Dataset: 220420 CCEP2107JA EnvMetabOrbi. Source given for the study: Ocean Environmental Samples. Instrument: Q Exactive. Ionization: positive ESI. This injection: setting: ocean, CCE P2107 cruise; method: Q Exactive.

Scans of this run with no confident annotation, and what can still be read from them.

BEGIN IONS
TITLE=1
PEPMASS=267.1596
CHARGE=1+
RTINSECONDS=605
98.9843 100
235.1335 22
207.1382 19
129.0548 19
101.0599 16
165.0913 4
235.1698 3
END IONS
Likely formula C15H22O4 ([M+H]+, ion C15H23O4+). Much of the strong signal is not assigned to this ion.

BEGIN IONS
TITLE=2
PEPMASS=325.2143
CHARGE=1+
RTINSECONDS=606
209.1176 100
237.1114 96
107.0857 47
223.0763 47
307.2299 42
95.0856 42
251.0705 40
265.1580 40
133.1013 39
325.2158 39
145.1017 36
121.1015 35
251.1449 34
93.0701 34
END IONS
By mass alone: 145.1017 C11H13+, 133.1013 C10H13+, 121.1015 C9H13+, 107.0857 C8H11+, 95.0856 C7H11+, 93.0701 C7H9+. Formula: undetermined. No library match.

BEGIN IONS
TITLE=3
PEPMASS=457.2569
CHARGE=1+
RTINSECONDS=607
285.2430 100 C17H33O3+
109.1014 33 C8H13+
95.0494 14 C6H7O+
155.0108 13 C3H8O5P+
169.0865 12 C9H13O3+
95.0857 10 C7H11+
81.0702 10 C6H9+
137.0599 8 C8H9O2+
109.0650 6 C7H9O+
107.0857 6 C8H11+
93.0701 6 C7H9+
421.2351 6 C20H38O7P+ (2 H2O lost)
123.1169 6 C9H15+
159.1170 5 C12H15+
END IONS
Likely the lipid LPG 14:0 (C20H41O9P, [M+H]+).

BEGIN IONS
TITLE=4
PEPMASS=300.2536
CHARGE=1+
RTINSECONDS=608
282.2796 100
268.2275 68 C16H30NO2+ (CH4O lost)
95.0857 31 C7H11+
97.1014 30 C7H13+
83.0858 30 C6H11+
247.2426 29
265.2530 28
135.1170 24 C10H15+
81.0702 24 C6H9+
109.1014 20 C8H13+
121.1014 19 C9H13+
149.1328 18 C11H17+
107.0857 16 C8H11+
111.1170 15 C8H15+
END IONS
Ion formula C17H34NO3+; adduct and structure open.

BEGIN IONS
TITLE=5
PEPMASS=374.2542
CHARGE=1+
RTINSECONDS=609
141.0912 100 C8H13O2+
107.0857 63 C8H11+
163.0757 54 C10H11O2+
297.1700 49 C16H25O5+ (C3H11NO lost)
209.0811 44
269.1754 43 C15H25O4+
293.1743 42 C17H25O4+ (C2H11NO2 lost)
209.1536 40 C13H21O2+
135.0804 35 C9H11O+
95.0857 33 C7H11+
224.1364 30
165.0913 27 C10H13O2+
243.1389 23 C16H19O2+
261.1480 23 C16H21O3+
END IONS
Likely formula C19H32O6 ([M+NH4]+, ion C19H36NO6+).

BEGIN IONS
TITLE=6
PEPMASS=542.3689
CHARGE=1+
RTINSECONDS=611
393.2280 100
461.2906 90 C27H41O6+ (C2H11NO2 lost)
109.1014 85 C8H13+
479.3013 65 C27H43O7+ (C2H9NO lost)
303.1956 38
285.1854 35 C19H25O2+
193.1589 35 C13H21O+
83.0494 35 C5H7O+
229.1226 27 C15H17O2+
145.1014 26 C11H13+
205.1227 26 C13H17O2+
159.1171 25 C12H15+
247.1330 24 C15H19O3+
107.0856 24 C8H11+
END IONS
Likely formula C29H48O8 ([M+NH4]+, ion C29H52NO8+).

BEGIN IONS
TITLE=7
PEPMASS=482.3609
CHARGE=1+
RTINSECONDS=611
104.1071 100 C5H14NO+
482.3615 20 C24H53NO6P+ (precursor)
184.0736 13 C5H15NO4P+
86.0966 9 C5H12N+
89.0599 8
125.0000 5 C2H6O4P+
END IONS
Likely the lipid LPC O-16:0 (C24H52NO6P, [M+H]+).

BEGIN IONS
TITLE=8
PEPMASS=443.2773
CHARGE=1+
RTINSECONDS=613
107.0857 100 C8H11+
109.1013 85 C8H13+
89.0598 80
121.1014 78 C9H13+
133.1014 73 C10H13+
95.0855 71 C7H11+
119.0856 70 C9H11+
81.0701 65 C6H9+
93.0700 62 C7H9+
105.0700 59 C8H9+
109.0650 59 C7H9O+
135.1172 52 C10H15+
147.1167 48 C11H15+
95.0493 47 C6H7O+
END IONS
Likely formula C25H40O5 ([M+Na]+, ion C25H40NaO5+).

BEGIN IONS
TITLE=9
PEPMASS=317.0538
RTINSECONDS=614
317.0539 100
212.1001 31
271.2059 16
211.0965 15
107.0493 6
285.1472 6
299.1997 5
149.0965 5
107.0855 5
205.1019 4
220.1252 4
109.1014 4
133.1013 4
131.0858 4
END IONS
By mass alone: 109.1014 C8H13+, 107.0855 C8H11+, 107.0493 C7H7O+. Formula: undetermined. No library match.

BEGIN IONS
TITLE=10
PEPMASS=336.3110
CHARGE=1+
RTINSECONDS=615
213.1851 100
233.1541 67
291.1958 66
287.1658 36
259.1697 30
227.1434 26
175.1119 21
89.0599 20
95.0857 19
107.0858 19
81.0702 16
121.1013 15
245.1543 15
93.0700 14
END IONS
Best ion formula, uncertain: C18H42NO4+. This spectrum alone may not be enough to confirm it. Much of the strong signal is not assigned to this ion.

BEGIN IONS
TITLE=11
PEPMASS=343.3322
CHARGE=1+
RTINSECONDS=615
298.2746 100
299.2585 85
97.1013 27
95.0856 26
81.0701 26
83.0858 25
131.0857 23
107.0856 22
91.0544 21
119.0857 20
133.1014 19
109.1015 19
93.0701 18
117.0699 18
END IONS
Mass differences fit C2H7N to 298.2746. By mass alone: 133.1014 C10H13+, 131.0857 C10H11+, 119.0857 C9H11+, 117.0699 C9H9+, 109.1015 C8H13+, 107.0856 C8H11+, 97.1013 C7H13+, 95.0856 C7H11+, 93.0701 C7H9+, 91.0544 C7H7+, 83.0858 C6H11+, 81.0701 C6H9+. Often a marker: 91.0544 (benzyl or tropylium); isomers are possible. Formula: undetermined. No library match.

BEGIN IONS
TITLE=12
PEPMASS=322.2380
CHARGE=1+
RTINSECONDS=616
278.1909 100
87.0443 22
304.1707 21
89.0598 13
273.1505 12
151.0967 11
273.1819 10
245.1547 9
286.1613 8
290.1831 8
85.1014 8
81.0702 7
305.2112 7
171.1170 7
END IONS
Likely formula C19H28O3 ([M+NH4]+, ion C19H32NO3+). Much of the strong signal is not assigned to this ion.

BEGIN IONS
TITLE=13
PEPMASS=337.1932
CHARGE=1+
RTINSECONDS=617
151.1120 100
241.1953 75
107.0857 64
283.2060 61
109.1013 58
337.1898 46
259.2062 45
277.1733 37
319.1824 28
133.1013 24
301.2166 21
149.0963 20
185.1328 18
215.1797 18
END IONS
Mass differences fit H2O to 319.1824, HCl to 301.2166, C2H4O2 to 277.1733. By mass alone: 151.1120 C10H15O+, 149.0963 C10H13O+, 133.1013 C10H13+, 109.1013 C8H13+, 107.0857 C8H11+. Tentative formulas, best first: C20H30ClO2+ (94% of fragment height). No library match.

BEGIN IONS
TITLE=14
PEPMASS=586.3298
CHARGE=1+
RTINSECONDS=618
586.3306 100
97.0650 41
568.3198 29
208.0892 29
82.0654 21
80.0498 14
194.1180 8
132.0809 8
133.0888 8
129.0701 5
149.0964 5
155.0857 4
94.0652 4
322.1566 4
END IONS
Mass differences fit H2O to 568.3198. Tentative formulas, best first: C33H49NO6P+ (100% of fragment height). Assuming C33H49NO6P+: fragments: 568.3198 C33H47NO5P+, 322.1566 C17H25NO3P+, 194.1180 C11H16NO2+, 155.0857 C12H11+, 149.0964 C10H13O+, 132.0809 C9H10N+, 129.0701 C10H9+, 97.0650 C6H9O+, 94.0652 C6H8N+, 82.0654 C5H8N+, 80.0498 C5H6N+. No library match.

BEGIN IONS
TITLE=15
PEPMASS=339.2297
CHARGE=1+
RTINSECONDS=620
227.1045 100 C8H20O5P+
89.0598 87 C4H9O2+
145.1224 29 C8H17O2+
101.0962 19 C6H13O+
153.0312 18 C4H10O4P+
163.1330 18
82.9894 17 H4O3P+
171.0418 17 C4H12O5P+
135.0206 10 C4H8O3P+
83.0857 7 C6H11+
109.0050 7 C2H6O3P+
107.0704 5
END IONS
Best ion formula, uncertain: C16H36O5P+.
